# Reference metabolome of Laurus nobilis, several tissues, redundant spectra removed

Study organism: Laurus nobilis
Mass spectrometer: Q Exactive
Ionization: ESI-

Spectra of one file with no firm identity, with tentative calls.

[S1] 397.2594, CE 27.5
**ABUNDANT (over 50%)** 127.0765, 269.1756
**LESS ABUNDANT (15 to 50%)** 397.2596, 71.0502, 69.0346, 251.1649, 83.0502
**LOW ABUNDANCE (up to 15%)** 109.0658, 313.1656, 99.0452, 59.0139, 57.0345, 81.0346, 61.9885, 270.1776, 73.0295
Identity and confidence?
Ion formula probably C22H37O6-.
Peaks: 397.2596 = C22H37O6- precursor; 313.1656 = C16H25O6-; 269.1756 = C15H25O4-; 251.1649 = C15H23O3-; 127.0765 = C7H11O2-; 109.0658 = C7H9O-; 99.0452 = C5H7O2-; 83.0502 = C5H7O-; 81.0346 = C5H5O-; 73.0295 = C3H5O2-; 71.0502 = C4H7O-; 69.0346 = C4H5O-; 59.0139 = C2H3O2-; 57.0345 = C3H5O-

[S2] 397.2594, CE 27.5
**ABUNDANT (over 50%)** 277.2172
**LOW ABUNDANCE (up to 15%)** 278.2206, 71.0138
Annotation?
A weak lead: MG 18:3, C21H36O4, [M+HCOO]-.
Peaks: 277.2172 = C18H29O2-; 71.0138 = C3H3O2-

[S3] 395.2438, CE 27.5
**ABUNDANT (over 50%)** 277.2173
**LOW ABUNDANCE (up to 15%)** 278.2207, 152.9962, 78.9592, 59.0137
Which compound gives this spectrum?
Ion formula probably C22H35O6-.
Peaks: 277.2173 = C18H29O2-; 59.0137 = C2H3O2-

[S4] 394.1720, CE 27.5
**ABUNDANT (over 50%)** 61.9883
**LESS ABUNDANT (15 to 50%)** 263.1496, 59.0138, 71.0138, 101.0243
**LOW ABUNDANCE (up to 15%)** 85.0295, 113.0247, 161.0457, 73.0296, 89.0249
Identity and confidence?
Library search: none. Formula: undetermined. By mass alone: 161.0457 C6H9O5-, 113.0247 C5H5O3-, 101.0243 C4H5O3-, 89.0249 C3H5O3-, 85.0295 C4H5O2-, 73.0296 C3H5O2-, 71.0138 C3H3O2-, 59.0138 C2H3O2-.

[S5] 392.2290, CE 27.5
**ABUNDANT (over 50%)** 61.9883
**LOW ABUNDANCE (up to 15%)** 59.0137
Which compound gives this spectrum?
Ion formula probably C18H34NO8-.
Peaks: 59.0137 = C2H3O2-

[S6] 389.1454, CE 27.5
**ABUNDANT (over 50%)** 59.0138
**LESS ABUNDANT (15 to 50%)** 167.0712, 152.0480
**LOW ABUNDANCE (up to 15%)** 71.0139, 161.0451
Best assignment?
[M+CH3COO]- of C15H22O8; a weak lead is COc1cc(CCO)ccc1OC1OC(CO)C(O)C(O)C1O or something close to it. Likely class: Organooxygen compounds.
Peaks: 167.0712 = C9H11O3-; 161.0451 = C6H9O5-; 152.0480 = C8H8O3-•; 71.0139 = C3H3O2-; 59.0138 = C2H3O2-
Possible structures for C15H22O8 [M+CH3COO]- (probability): 61% COc1cc(CCO)ccc1OC1OC(CO)C(O)C(O)C1O; 39% not listed

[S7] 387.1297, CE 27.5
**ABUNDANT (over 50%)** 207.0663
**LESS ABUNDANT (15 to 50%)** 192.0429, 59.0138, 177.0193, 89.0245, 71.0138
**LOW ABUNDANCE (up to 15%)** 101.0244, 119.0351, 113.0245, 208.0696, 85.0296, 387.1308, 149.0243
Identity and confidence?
[M-H]- of C17H24O10; a weak lead is COc1cc(C(=O)CCOC2OC(CO)C(O)C(O)C2O)cc(OC)c1O or something close to it.
Peaks: 387.1308 = C17H23O10- precursor; 207.0663 = C11H11O4-; 192.0429 = C10H8O4-•; 177.0193 = C9H5O4-; 149.0243 = C8H5O3-; 119.0351 = C4H7O4-; 113.0245 = C5H5O3-; 101.0244 = C4H5O3-; 89.0245 = C3H5O3-; 85.0296 = C4H5O2-; 71.0138 = C3H3O2-; 59.0138 = C2H3O2-
Possible structures for C17H24O10 [M-H]- (probability): 20% COc1cc(C(=O)CCOC2OC(CO)C(O)C(O)C2O)cc(OC)c1O; 80% not listed

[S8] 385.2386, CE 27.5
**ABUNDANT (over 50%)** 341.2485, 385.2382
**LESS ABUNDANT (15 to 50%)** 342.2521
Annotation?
Ion C24H33O4-, likely [M-H]- of C24H34O4; structure open.
Peaks: 385.2382 = C24H33O4- precursor; 341.2485 = C23H33O2-
Possible structures for C24H34O4 [M-H]- (probability): 6% Chaetorcinol, CC=C(CCCCCCCCCC=CC=CCc1cc(O)cc(O)c1)C(=O)O; 4% COc1cc(C)c(C(=O)O)c(O)c1CC=C(C)CCC=C(C)CCC=C(C)C; 90% not listed
